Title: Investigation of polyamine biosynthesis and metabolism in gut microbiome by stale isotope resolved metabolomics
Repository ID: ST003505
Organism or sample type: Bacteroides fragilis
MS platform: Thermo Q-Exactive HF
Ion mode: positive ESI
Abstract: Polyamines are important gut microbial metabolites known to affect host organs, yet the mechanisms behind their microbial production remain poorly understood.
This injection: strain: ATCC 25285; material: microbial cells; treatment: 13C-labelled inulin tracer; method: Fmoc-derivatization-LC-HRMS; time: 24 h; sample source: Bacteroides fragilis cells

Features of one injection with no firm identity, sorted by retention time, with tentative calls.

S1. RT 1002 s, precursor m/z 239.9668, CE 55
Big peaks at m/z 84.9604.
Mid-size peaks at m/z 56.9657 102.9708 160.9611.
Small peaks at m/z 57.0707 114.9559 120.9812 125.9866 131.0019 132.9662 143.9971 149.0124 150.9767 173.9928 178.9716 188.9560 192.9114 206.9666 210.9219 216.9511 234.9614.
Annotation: Reads as inorganic or metal-containing ion.

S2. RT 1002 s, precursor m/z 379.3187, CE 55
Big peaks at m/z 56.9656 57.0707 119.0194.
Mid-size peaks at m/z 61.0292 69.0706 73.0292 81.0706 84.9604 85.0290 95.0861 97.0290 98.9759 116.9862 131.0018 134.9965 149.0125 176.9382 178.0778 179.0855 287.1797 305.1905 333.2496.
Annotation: Fragments with one fitting formula: 97.0290 C5H5O2+, 95.0861 C7H11+, 85.0290 C4H5O2+, 81.0706 C6H9+, 73.0292 C3H5O2+, 69.0706 C5H9+, 61.0292 C2H5O2+, 57.0707 C4H9+. Formula: undetermined. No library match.

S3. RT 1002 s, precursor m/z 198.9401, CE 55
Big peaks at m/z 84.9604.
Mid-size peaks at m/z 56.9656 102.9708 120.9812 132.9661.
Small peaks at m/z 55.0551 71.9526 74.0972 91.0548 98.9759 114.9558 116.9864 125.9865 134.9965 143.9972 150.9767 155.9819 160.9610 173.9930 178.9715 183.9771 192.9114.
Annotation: Reads as inorganic or metal-containing ion.

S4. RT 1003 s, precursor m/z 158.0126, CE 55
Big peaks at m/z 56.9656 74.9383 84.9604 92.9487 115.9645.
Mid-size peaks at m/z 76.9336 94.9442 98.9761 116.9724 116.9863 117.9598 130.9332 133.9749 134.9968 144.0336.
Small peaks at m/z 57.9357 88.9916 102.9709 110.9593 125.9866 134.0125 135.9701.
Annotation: Reads as inorganic or metal-containing ion.

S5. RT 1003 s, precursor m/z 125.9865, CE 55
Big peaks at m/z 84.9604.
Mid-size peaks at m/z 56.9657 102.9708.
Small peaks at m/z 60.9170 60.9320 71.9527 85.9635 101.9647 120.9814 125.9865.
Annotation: Likely calcium adduct ion: CaC3H4NO2+.

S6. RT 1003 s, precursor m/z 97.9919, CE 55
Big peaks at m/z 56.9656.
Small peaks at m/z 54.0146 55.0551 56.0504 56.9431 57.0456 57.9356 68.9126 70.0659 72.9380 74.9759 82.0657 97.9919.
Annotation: Reads as inorganic or metal-containing ion. This scan alone may not settle the call.

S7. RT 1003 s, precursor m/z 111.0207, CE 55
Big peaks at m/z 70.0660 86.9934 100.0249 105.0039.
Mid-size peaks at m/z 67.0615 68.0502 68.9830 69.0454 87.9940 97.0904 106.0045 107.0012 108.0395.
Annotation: Reads as inorganic or metal-containing ion. This scan alone may not settle the call. The spectrum may be mixed.

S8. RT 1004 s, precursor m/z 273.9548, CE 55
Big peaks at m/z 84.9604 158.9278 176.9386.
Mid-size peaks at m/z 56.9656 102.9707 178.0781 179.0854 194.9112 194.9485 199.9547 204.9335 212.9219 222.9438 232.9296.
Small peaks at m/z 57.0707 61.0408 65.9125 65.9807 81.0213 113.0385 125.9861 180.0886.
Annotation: Reads as inorganic or metal-containing ion.

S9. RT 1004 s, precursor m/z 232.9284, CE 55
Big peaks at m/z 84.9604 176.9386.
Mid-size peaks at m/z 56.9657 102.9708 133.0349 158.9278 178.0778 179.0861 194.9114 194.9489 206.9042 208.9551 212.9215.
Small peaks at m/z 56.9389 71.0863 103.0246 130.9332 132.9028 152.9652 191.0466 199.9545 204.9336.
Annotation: Reads as inorganic or metal-containing ion.

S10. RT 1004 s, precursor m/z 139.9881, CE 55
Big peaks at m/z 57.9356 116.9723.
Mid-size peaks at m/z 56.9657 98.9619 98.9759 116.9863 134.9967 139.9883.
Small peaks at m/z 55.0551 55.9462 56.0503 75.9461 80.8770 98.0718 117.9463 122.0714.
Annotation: Reads as inorganic or metal-containing ion.

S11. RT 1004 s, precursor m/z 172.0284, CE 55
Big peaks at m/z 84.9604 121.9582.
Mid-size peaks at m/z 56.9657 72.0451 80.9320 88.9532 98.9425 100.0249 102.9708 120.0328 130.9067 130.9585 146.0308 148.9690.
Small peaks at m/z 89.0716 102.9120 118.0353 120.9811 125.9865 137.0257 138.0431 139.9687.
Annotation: Reads as inorganic or metal-containing ion.

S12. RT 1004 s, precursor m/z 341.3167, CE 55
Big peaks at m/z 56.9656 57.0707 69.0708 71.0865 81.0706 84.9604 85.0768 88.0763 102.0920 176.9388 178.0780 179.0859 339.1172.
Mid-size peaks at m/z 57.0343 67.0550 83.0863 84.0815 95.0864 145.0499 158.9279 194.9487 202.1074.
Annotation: Fragments with one fitting formula: 102.0920 C5H12NO+, 95.0864 C7H11+, 88.0763 C4H10NO+, 85.0768 C4H9N2+, 84.0815 C5H10N+, 83.0863 C6H11+, 81.0706 C6H9+, 69.0708 C5H9+, 67.0550 C5H7+, 57.0343 C3H5O+. Formula: undetermined. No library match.

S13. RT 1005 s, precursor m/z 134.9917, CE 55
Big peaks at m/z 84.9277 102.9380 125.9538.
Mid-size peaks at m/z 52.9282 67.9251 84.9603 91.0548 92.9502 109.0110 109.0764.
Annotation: Reads as inorganic or metal-containing ion.

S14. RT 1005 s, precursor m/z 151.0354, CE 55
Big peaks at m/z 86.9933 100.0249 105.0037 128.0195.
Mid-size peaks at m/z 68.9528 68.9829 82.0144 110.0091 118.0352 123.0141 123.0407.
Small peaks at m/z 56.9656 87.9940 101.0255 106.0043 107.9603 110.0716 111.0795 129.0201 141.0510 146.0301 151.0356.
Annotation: Likely magnesium adduct ion: MgC5H7N2O2+.

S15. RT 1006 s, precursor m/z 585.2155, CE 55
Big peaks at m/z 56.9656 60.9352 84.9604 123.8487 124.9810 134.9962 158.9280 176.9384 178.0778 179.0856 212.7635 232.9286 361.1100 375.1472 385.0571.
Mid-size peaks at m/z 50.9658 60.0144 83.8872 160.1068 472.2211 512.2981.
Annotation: Tentative composition C35H34KN2O4+. Another ion of the same compound would help confirm this. Much of the strong signal is not assigned to this ion.
